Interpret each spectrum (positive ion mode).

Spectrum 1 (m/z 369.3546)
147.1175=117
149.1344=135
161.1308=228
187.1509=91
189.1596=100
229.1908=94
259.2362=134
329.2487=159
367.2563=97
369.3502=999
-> Tentative composition C27H45+. This scan alone may not settle the call. RT = 702 s

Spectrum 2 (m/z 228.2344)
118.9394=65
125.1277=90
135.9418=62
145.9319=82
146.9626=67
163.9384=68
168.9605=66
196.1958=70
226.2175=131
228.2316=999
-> Tentative composition C14H30NO+. This scan alone may not settle the call. RT = 709 s

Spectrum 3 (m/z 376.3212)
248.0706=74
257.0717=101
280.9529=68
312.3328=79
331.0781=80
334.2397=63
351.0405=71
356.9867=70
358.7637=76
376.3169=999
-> Tentative composition C24H42NO2+. This scan alone may not settle the call. RT = 710 s

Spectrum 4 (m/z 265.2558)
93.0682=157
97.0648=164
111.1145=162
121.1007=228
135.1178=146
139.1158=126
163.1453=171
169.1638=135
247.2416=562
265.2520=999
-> Tentative composition C18H33O+. May be an in-source fragment. RT = 713 s

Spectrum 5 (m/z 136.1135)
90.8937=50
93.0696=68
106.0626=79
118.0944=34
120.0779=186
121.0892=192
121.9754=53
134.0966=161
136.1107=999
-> Tentative composition C9H14N+. RT = 714 s

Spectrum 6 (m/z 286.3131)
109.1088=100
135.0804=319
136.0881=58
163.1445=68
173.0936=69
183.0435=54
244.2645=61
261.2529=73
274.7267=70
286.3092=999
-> Tentative composition C18H40NO+. This scan alone may not settle the call. RT = 719 s

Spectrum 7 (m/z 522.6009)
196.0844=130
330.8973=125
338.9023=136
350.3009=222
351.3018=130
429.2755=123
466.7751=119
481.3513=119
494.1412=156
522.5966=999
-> Tentative composition C36H76N+. This scan alone may not settle the call. Much of the strong signal is not assigned to this ion. RT = 720 s

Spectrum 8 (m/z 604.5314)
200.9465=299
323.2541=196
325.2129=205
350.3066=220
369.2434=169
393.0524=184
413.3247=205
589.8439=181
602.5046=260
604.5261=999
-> Composition C36H71NNaO4+; not identified further. Another ion of the same compound would help confirm this. Much of the strong signal is not assigned to this ion. RT = 722 s

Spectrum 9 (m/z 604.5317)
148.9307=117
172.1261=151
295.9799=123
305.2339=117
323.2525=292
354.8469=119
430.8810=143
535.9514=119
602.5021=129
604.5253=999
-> Composition C36H71NNaO4+; not identified further. Another ion of the same compound would help confirm this. RT = 724 s

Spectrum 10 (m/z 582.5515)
162.9590=139
214.1508=127
282.2793=999 <C18H36NO+>
283.2794=124
294.8957=112
300.2887=126 <C18H38NO2+>
474.7680=116
559.6736=116
564.5303=264 <C36H70NO3+ (H2O lost)>
565.5429=167
-> Tentatively the lipid Cer 36:1;O3 (C36H71NO4, [M+H]+). RT = 728 s

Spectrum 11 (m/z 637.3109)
147.1162=106 <C11H15+>
283.2589=103
337.0229=501
338.0295=215
393.0865=344 <C15H23O8P2+>
469.1169=164 <C21H27O8P2+ (C12H24 lost)>
525.1791=156 <C25H35O8P2+ (C8H16 lost)>
581.2415=522 <C29H43O8P2+ (C4H8 lost)>
582.2451=214
637.3038=999 <precursor>
-> C33H51O8P2+; most likely C33H50O8P2 as [M+H]+. No structure assigned. This scan alone may not settle the call. RT = 735 s.
Chance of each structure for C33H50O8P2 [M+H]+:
CC(C)(C)c1ccc(OP2(=O)OCC3(CO2)COP(=O)(Oc2ccc(C(C)(C)C)cc2C(C)(C)C)OC3)c(C(C)(C)C)c1 35%
other 65%

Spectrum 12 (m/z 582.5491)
282.2797=999 <C18H36NO+>
283.2821=249
285.2864=80
300.2906=170 <C18H38NO2+>
436.2226=84
540.8466=74
564.5292=253 <C36H70NO3+ (H2O lost)>
565.5367=284
566.5307=74
580.4189=108
-> Likely the lipid Cer 36:1;O3 (C36H71NO4, [M+H]+). RT = 736 s

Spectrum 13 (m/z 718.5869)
135.0027=226
149.1227=142
166.0732=140
167.0647=142
184.0739=999
575.5437=185
577.5546=238
637.2980=155
660.5671=128 <C38H79NO5P+ (CH2N2O lost)>
716.9406=151
-> Tentative composition C39H81N3O6P+. Another ion of the same compound would help confirm this. RT = 736 s

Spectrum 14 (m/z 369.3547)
93.0716=188
109.1026=196 <C8H13+>
147.1160=222 <C11H15+>
151.1472=250 <C11H19+>
161.1321=242 <C12H17+>
175.1520=203
189.1617=160 <C14H21+ (C13H24 lost)>
243.2113=215 <C18H27+ (C9H18 lost)>
257.2251=177 <C19H29+ (C8H16 lost)>
369.3512=999 <precursor>
-> Tentative composition C27H45+. Likely class: Steroids and steroid derivatives. RT = 738 s.
Chance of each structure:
Cholesterol, CC(C)CCCC(C)C1CCC2C3CC=C4CC(O)CCC4(C)C3CCC12C as [M+H-H2O]+ 6%
9,10-seco-5,7,10(19)-cholestatriene, C=C1CCCCC1=CC=C1CCCC2(C)C1CCC2C(C)CCCC(C)C as [M+H]+ 4%
CC(C)CCCC(C)C1CCC2C3=CC=C4CCCCC4(C)C3CCC21C as [M+H]+ 3%
other 87%

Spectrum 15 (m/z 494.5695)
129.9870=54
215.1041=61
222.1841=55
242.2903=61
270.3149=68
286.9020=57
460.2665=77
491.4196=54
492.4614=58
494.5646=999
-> Tentative composition C34H72N+. This scan alone may not settle the call. RT = 740 s

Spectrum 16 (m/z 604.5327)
150.1281=25 <C10H16N+>
184.0762=25
200.9550=25
282.2771=85 <C18H36NO+>
323.2552=185
324.2593=42
412.3542=21
494.3271=22
602.5377=22
604.5262=999 <precursor>
-> Tentatively the lipid Cer 36:1;O3 (C36H71NO4, [M+Na]+). Another ion of the same compound would help confirm this. RT = 742 s

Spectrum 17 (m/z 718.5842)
104.1076=114 <C5H14NO+>
125.0019=130
163.9946=130
184.0728=999 <C5H15NO4P+>
283.2898=136
373.2006=132
393.3147=182
577.5516=257 <C38H73O3+ (C2H8NO4P lost)>
578.5591=168
718.5787=227 <precursor>
-> Tentative composition C40H81NO7P+. This scan alone may not settle the call. RT = 742 s

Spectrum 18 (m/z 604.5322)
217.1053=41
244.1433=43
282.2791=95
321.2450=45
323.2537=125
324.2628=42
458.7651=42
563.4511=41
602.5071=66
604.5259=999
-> Composition C36H71NNaO4+; not identified further. Another ion of the same compound would help confirm this. RT = 743 s

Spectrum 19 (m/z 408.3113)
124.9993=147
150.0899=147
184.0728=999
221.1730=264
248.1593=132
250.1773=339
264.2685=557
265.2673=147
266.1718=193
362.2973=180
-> Unassigned. RT = 746 s

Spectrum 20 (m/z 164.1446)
120.0807=62 <C8H10N+ (C3H8 lost)>
132.0830=60
134.0963=231 <C9H12N+ (C2H6 lost)>
135.1057=452
136.1066=59
145.0725=67
148.1049=79
149.1211=72
150.1183=90
164.1429=999 <precursor>
-> C11H18N+; most likely C11H17N as [M+H]+. No structure assigned. This scan alone may not settle the call. RT = 755 s

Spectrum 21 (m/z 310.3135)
121.1002=84 <C9H13+ (C11H27NO lost)>
149.1330=116 <C11H17+ (C9H23NO lost)>
170.1519=82 <C10H20NO+ (C10H20 lost)>
212.1986=77 <C13H26NO+ (C7H14 lost)>
240.2354=50
268.2965=47 <C18H38N+ (C2H2O lost)>
275.2726=134 <C20H35+ (H2O + NH3 lost)>
276.2759=60
293.2851=224 <C20H37O+ (NH3 lost)>
310.3102=999 <precursor>
-> Likely the lipid FA 20:1 amide (C20H39NO, [M+H]+). RT = 756 s

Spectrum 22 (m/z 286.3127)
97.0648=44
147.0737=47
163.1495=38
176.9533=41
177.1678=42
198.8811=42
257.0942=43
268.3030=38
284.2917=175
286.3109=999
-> Tentative composition C18H40NO+. This scan alone may not settle the call. RT = 759 s

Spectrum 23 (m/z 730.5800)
146.9821=540 <C4H4O4P+>
184.0748=999
185.0794=248
543.4938=603
589.5521=635 <C39H73O3+ (C2H8NO4P lost)>
590.5542=462
591.5652=694
592.5817=368
727.5519=622
730.5715=500 <precursor>
-> Tentative composition C41H81NO7P+. RT = 766 s

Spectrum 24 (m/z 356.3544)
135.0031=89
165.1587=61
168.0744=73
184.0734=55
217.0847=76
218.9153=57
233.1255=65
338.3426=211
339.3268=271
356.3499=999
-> Composition C22H46NO2+; not identified further. RT = 770 s

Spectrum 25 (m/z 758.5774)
105.0743=40
184.0727=999 <C5H15NO4P+>
185.0772=72
310.9311=46
420.8845=46
626.8704=40
735.5197=43
755.5818=42
756.7310=42
758.5725=179 <precursor>
-> Tentative composition C42H81NO8P+. RT = 770 s

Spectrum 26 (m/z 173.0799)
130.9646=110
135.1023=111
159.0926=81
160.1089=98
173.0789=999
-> Tentative composition C8H13O4+. May be an in-source fragment. RT = 772 s

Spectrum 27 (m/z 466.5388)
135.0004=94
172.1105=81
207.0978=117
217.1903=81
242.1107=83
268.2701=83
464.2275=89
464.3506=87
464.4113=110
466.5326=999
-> Tentative composition C32H68N+. This scan alone may not settle the call. RT = 783 s

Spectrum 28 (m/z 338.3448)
150.1269=67 <C10H16N+ (C12H28O lost)>
256.2079=61
256.2637=702 <C16H34NO+ (C6H10 lost)>
257.2682=237
258.2635=63
265.2504=53 <C18H33O+ (C4H11N lost)>
270.9780=61
280.2964=66 <C19H38N+ (C3H6O lost)>
298.3138=216
338.3409=999 <precursor>
-> [M+H]+ of C22H43NO; a weak lead is N-cyclohexylhexadecanamide, CCCCCCCCCCCCCCCC(=O)NC1CCCCC1 or something close to it. RT = 787 s.
Chance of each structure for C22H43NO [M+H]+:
N-cyclohexylhexadecanamide, CCCCCCCCCCCCCCCC(=O)NC1CCCCC1 67%
other 33%

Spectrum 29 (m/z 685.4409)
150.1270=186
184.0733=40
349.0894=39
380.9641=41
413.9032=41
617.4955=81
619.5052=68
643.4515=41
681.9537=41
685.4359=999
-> Tentative composition C42H63NaO4P+. Another ion of the same compound would help confirm this. RT = 792 s

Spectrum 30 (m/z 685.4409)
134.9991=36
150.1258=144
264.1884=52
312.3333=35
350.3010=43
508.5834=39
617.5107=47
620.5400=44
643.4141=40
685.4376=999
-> Tentative composition C42H63NaO4P+. Another ion of the same compound would help confirm this. RT = 794 s

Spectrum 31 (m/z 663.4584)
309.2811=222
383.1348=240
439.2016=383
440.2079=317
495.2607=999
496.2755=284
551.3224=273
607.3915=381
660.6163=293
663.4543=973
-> C42H64O4P+; most likely C42H63O4P as [M+H]+. No structure assigned. RT = 801 s

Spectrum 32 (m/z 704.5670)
158.9638=194
184.0739=457
226.9538=245
495.2644=311
551.3323=172
561.5270=141 <C37H69O3+ (C2H10NO4P lost)>
563.5382=999 <C37H71O3+ (C2H8NO4P lost)>
564.5472=250
663.4518=270
704.5612=294 <precursor>
-> Tentative composition C39H79NO7P+. RT = 801 s

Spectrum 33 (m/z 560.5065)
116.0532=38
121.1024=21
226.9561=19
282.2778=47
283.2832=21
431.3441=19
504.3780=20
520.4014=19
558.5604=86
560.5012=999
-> Composition C34H67NNaO3+; not identified further. Another ion of the same compound would help confirm this. RT = 802 s

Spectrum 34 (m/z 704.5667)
150.1265=244 <C10H16N+>
184.0731=676
495.2654=203
551.3252=303
561.5234=350 <C37H69O3+ (C2H10NO4P lost)>
563.5356=999 <C37H71O3+ (C2H8NO4P lost)>
564.5436=817
565.5529=321 <C37H73O3+ (C2H6NO4P lost)>
663.4538=284
704.5571=860 <precursor>
-> Tentative composition C39H79NO7P+. This scan alone may not settle the call. RT = 802 s

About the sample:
Sample origin: Streptococcus gordonii
MS platform: maXis
Sample metadata: material: biofilm extract
Study: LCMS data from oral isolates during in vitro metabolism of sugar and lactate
